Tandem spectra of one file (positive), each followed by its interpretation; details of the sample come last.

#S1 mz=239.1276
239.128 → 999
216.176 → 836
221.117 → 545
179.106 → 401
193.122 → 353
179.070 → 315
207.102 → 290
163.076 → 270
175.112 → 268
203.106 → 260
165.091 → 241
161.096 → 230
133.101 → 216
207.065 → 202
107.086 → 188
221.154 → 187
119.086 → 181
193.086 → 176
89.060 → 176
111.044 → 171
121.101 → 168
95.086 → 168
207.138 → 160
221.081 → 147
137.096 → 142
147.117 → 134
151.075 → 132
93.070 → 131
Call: Likely formula C13H18O4 ([M+H]+, ion C13H19O4+). Retention 14.8 min.
Peaks: m/z 89.060 C4H9O2+ | m/z 93.070 C7H9+ | m/z 95.086 C7H11+ | m/z 107.086 C8H11+ | m/z 111.044 C6H7O2+ | m/z 119.086 C9H11+ | m/z 121.101 C9H13+ | m/z 133.101 C10H13+ | m/z 137.096 C9H13O+ | m/z 147.117 C11H15+ | m/z 151.075 C9H11O2+ | m/z 161.096 C11H13O+ | m/z 163.076 C10H11O2+ | m/z 165.091 C10H13O2+ | m/z 175.112 C12H15O+ | m/z 179.070 C10H11O3+ | m/z 179.106 C11H15O2+ | m/z 193.086 C11H13O3+ | m/z 193.122 C12H17O2+ | m/z 203.106 C13H15O2+ | m/z 207.102 C12H15O3+ | m/z 221.117 C13H17O3+ | m/z 239.128 precursor

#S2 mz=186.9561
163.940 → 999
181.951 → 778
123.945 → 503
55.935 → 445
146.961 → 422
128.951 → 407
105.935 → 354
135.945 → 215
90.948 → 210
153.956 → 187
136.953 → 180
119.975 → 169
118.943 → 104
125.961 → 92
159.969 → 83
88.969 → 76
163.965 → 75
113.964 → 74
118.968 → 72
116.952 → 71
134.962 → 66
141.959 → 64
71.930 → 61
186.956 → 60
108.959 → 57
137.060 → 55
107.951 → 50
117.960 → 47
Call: Reads as inorganic or metal-containing ion. Retention 14.9 min.

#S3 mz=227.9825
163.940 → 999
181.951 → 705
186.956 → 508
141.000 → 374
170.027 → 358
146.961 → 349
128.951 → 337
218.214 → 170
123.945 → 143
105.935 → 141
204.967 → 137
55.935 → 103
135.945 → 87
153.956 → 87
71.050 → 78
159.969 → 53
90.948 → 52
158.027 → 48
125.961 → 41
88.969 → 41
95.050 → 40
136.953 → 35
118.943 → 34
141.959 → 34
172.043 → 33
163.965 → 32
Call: Reads as inorganic or metal-containing ion. Retention 14.9 min.

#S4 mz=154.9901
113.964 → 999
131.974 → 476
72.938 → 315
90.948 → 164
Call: Reads as inorganic or metal-containing ion. Retention 15.0 min.

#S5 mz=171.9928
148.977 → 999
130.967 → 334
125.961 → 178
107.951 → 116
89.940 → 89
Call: Reads as inorganic or metal-containing ion. Retention 15.1 min.

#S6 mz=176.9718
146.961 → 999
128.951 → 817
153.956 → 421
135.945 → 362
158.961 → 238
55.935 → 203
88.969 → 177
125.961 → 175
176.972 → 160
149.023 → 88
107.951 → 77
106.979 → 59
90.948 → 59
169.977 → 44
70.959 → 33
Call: Reads as inorganic or metal-containing ion. Retention 15.1 min.

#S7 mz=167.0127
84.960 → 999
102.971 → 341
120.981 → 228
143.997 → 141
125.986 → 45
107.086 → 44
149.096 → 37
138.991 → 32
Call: Reads as inorganic or metal-containing ion. Retention 15.1 min.

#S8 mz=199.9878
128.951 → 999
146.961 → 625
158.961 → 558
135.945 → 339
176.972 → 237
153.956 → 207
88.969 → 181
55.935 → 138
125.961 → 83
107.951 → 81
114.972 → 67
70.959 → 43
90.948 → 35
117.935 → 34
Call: Reads as inorganic or metal-containing ion. Retention 15.1 min.

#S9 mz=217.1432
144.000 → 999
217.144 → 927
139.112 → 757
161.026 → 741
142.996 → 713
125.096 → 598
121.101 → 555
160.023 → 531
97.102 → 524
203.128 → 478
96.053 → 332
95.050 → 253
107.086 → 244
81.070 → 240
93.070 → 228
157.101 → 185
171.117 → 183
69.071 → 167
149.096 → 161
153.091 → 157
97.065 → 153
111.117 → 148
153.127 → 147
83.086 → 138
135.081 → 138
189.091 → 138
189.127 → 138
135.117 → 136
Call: Composition C11H21O4+; not identified further. Retention 15.2 min.
Peaks: m/z 69.071 C5H9+ | m/z 81.070 C6H9+ | m/z 83.086 C6H11+ | m/z 93.070 C7H9+ | m/z 95.050 C6H7O+ | m/z 97.065 C6H9O+ | m/z 97.102 C7H13+ | m/z 107.086 C8H11+ | m/z 111.117 C8H15+ | m/z 121.101 C9H13+ | m/z 125.096 C8H13O+ | m/z 135.081 C9H11O+ | m/z 135.117 C10H15+ | m/z 139.112 C9H15O+ | m/z 149.096 C10H13O+ | m/z 153.091 C9H13O2+ | m/z 153.127 C10H17O+ | m/z 203.128 C10H19O4+ | m/z 217.144 precursor

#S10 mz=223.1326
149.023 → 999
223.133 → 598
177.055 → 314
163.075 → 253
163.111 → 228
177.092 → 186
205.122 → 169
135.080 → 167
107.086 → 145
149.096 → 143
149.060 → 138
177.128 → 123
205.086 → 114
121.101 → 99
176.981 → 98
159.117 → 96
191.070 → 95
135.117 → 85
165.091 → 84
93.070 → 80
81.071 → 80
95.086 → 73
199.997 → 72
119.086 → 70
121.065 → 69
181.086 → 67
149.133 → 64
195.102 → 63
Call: Likely formula C13H18O3 ([M+H]+, ion C13H19O3+). Retention 15.2 min.
Peaks: m/z 81.071 C6H9+ | m/z 93.070 C7H9+ | m/z 95.086 C7H11+ | m/z 107.086 C8H11+ | m/z 119.086 C9H11+ | m/z 121.065 C8H9O+ | m/z 121.101 C9H13+ | m/z 135.080 C9H11O+ | m/z 135.117 C10H15+ | m/z 149.060 C9H9O2+ | m/z 149.096 C10H13O+ | m/z 149.133 C11H17+ | m/z 159.117 C12H15+ | m/z 163.075 C10H11O2+ | m/z 163.111 C11H15O+ | m/z 165.091 C10H13O2+ | m/z 177.092 C11H13O2+ | m/z 177.128 C12H17O+ | m/z 181.086 C10H13O3+ | m/z 195.102 C11H15O3+ | m/z 205.122 C13H17O2+ | m/z 223.133 precursor

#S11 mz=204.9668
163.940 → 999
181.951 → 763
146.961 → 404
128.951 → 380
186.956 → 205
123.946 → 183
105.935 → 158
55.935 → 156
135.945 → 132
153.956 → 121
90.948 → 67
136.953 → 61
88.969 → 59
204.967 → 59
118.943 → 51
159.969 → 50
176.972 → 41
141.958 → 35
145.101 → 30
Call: Reads as inorganic or metal-containing ion. Retention 15.2 min.

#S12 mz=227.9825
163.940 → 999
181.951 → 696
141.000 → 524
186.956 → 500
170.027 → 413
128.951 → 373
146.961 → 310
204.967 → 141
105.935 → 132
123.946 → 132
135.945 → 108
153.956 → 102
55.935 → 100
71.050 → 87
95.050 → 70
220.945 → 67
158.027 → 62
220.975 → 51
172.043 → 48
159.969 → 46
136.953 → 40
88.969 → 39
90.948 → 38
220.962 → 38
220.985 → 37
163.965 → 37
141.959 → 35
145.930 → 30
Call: Reads as inorganic or metal-containing ion. Retention 15.3 min.

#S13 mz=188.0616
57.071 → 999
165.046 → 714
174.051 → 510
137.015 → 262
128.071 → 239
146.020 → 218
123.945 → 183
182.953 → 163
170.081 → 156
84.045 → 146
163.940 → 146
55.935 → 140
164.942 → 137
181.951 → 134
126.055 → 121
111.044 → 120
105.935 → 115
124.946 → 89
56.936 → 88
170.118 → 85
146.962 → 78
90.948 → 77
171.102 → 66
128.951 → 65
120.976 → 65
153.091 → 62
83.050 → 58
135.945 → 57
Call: Small ions: 128.071 C6H10NO2+, 126.055 C6H8NO2+, 111.044 C6H7O2+. Retention 15.3 min.

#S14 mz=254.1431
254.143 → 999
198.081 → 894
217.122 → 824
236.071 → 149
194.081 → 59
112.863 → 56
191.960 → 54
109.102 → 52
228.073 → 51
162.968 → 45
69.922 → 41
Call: C11H19N5S, seen as [M+H]+; assigned to Irgarol, CSc1nc(NC2CC2)nc(NC(C)(C)C)n1. Retention 15.3 min.

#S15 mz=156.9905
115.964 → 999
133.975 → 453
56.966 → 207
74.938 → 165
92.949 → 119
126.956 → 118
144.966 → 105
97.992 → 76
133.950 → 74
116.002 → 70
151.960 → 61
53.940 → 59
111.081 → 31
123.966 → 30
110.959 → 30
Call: Reads as inorganic or metal-containing ion. Retention 15.3 min.

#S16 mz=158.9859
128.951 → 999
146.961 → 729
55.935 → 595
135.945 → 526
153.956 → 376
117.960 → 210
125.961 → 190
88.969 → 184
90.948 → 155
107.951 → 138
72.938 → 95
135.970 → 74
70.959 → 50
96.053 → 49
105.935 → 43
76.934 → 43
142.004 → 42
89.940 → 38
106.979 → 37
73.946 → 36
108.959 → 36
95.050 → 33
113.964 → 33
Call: Reads as inorganic or metal-containing ion. Retention 15.3 min.

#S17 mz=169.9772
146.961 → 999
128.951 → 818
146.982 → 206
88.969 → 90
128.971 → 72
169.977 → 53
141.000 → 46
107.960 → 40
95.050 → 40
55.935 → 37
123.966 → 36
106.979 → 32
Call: Reads as inorganic or metal-containing ion. Retention 15.4 min.

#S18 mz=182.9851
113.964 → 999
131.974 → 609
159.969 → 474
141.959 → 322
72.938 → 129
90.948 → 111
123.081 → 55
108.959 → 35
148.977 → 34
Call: Reads as inorganic or metal-containing ion. Retention 15.4 min.

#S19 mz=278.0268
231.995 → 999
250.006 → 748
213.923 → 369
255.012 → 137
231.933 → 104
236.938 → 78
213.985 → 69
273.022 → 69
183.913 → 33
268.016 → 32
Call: Reads as metal adduct ion. Retention 15.4 min.

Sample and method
Source given for the study: Synechococcus and Environmental
Mass spectrometer: Q-Exactive HF
Preparation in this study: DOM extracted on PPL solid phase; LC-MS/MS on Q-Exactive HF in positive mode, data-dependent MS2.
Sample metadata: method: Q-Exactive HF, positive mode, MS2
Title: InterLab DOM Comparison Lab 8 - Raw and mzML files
